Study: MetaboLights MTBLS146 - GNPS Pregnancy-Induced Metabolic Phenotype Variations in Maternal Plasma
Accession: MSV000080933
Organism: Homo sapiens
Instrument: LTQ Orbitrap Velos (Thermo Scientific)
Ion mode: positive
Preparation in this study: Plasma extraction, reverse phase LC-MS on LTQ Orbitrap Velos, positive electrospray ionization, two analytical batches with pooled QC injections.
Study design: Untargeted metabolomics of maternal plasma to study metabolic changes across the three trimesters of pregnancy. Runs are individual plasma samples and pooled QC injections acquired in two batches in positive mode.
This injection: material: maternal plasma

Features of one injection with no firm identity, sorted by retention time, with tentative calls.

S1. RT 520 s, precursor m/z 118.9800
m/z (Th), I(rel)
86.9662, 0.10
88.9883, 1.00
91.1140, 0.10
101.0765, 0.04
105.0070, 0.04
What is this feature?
Reads as inorganic or metal-containing ion. This scan alone may not settle the call. Estimated probability 0.78.

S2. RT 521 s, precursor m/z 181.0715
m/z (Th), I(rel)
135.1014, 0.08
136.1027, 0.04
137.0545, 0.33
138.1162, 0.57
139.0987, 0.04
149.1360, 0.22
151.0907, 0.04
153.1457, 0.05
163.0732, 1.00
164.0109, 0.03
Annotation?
Ion formula probably C7H9N4O2+. This scan alone may not settle the call. Much of the strong signal is not assigned to this ion.

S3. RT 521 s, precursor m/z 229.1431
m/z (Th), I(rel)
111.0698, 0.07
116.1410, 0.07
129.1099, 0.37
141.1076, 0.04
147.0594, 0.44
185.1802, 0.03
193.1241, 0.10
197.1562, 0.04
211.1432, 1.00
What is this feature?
The ion is C12H21O4+. This scan alone may not settle the call. Much of the strong signal is not assigned to this ion.

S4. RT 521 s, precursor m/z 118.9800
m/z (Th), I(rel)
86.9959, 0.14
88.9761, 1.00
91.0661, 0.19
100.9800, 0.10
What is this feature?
Reads as inorganic or metal-containing ion. This scan alone may not settle the call. Estimated probability 0.78.

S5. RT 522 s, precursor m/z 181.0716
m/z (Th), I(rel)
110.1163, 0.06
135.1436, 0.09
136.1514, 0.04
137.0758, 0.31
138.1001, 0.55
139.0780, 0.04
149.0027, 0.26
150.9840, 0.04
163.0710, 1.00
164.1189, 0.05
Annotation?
Ion formula probably C7H9N4O2+. This scan alone may not settle the call. Much of the strong signal is not assigned to this ion.

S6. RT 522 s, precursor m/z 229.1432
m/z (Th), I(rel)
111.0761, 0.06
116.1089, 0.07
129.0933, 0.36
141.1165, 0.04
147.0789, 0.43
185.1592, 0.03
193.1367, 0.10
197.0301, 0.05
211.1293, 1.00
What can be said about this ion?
Ion formula probably C12H21O4+. This scan alone may not settle the call.

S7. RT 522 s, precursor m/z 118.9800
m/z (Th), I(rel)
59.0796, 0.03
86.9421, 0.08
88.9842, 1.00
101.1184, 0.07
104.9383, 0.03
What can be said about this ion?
Reads as inorganic or metal-containing ion. This scan alone may not settle the call. Estimated probability 0.78.

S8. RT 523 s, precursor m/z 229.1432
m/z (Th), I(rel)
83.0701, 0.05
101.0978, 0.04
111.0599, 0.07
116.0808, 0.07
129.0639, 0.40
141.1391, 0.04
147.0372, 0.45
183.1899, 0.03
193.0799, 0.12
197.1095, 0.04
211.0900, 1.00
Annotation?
Ion formula probably C12H21O4+. This scan alone may not settle the call. Much of the strong signal is not assigned to this ion.
